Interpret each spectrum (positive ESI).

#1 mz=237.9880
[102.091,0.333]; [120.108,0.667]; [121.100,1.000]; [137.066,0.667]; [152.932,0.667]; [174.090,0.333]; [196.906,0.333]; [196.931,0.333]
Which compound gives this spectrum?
Reads as inorganic or metal-containing ion. This scan alone may not settle the call. Estimated probability 0.78. It comes off at 4.7 min.

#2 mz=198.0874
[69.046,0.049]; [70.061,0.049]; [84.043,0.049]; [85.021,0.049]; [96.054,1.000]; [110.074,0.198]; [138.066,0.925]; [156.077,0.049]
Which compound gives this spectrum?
Tentative composition C8H12N3O3+. This spectrum alone may not be enough to confirm it. It comes off at 4.7 min.

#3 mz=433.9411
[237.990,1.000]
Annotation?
Reads as inorganic or metal-containing ion. This scan alone may not settle the call. Estimated probability 0.78. It comes off at 4.8 min.

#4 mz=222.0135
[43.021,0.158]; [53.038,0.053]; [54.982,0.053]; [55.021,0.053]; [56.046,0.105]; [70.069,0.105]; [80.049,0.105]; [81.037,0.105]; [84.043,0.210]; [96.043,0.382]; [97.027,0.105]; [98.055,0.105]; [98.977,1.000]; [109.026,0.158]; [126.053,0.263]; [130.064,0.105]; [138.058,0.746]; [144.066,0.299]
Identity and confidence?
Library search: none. Formula: undetermined. It comes off at 4.7 min.

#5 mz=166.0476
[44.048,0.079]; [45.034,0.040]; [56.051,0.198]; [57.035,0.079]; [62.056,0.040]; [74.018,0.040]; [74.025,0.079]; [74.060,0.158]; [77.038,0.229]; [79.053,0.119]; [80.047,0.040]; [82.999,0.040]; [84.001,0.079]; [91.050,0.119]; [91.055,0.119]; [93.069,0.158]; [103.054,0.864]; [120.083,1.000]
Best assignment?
Tentative composition C6H9NNaO3+. This ion alone may not settle the call. Some main peaks are unassigned, so the spectrum may be mixed. It comes off at 4.7 min.

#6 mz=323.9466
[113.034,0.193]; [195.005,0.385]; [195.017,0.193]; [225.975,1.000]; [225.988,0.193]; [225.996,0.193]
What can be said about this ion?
Reads as inorganic or metal-containing ion. This scan alone may not settle the call. Estimated probability 0.78. It comes off at 4.8 min.

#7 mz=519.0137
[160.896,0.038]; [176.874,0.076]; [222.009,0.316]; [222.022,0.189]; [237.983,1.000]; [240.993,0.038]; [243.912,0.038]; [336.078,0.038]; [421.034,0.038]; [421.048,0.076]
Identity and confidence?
Reads as inorganic or metal-containing ion. Estimated probability 0.80. It comes off at 4.7 min.

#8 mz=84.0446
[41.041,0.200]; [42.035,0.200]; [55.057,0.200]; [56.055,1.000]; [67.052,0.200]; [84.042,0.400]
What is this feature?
The ion is C4H6NO+. This scan alone may not settle the call. Some main peaks are unassigned, so the spectrum may be mixed. It comes off at 4.7 min.

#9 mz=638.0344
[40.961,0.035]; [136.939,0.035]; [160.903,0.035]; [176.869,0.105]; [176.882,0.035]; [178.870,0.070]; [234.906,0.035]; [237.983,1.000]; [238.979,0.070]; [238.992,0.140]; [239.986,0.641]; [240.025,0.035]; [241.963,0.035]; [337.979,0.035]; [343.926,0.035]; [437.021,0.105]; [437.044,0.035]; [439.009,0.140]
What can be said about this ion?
Reads as inorganic or metal-containing ion. This scan alone may not settle the call. Estimated probability 0.78. It comes off at 4.8 min.

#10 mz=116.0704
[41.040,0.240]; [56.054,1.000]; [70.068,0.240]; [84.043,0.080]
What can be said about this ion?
The ion is C5H10NO2+. Some main peaks are unassigned, so the spectrum may be mixed. It comes off at 4.7 min.

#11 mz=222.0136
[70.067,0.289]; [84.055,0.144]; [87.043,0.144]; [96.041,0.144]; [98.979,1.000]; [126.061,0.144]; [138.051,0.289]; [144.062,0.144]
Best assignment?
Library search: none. Formula: undetermined. Small ions: 87.043 C4H7O2+. It comes off at 4.8 min.

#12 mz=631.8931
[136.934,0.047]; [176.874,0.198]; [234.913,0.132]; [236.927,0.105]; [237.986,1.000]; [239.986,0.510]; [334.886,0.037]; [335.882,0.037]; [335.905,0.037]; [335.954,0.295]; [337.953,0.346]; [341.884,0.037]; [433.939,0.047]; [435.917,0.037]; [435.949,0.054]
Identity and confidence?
Reads as inorganic or metal-containing ion. Estimated probability 0.80. It comes off at 4.8 min.

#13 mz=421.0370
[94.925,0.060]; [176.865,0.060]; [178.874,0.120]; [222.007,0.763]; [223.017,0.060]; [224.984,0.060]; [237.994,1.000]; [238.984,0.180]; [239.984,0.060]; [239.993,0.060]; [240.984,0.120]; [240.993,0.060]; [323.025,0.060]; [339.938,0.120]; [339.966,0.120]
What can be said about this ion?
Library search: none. Ranked ion formulas (unconfirmed): C14H17N2O9S2+ 0.24. It comes off at 4.8 min.

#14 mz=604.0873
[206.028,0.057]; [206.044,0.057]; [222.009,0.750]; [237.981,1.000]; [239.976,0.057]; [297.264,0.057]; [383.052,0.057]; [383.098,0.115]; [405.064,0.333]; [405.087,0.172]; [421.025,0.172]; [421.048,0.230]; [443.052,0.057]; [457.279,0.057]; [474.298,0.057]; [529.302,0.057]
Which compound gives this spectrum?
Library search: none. Ranked ion formulas (unconfirmed): C28H23NNaO11S+ 0.12. It comes off at 4.7 min.

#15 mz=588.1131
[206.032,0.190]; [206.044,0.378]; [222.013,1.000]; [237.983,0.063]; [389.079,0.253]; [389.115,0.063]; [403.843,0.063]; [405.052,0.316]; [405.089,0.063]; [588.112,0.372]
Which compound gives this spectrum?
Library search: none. Ranked ion formulas (unconfirmed): C25H27NNaO12S+ 0.09. It comes off at 4.7 min.

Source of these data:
Species: Homo sapiens
Acquired on: ABI Sciex 6600 TripleTOF
Material: Cultured cells
Strain: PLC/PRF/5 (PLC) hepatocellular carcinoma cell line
Genotype: wild type
Run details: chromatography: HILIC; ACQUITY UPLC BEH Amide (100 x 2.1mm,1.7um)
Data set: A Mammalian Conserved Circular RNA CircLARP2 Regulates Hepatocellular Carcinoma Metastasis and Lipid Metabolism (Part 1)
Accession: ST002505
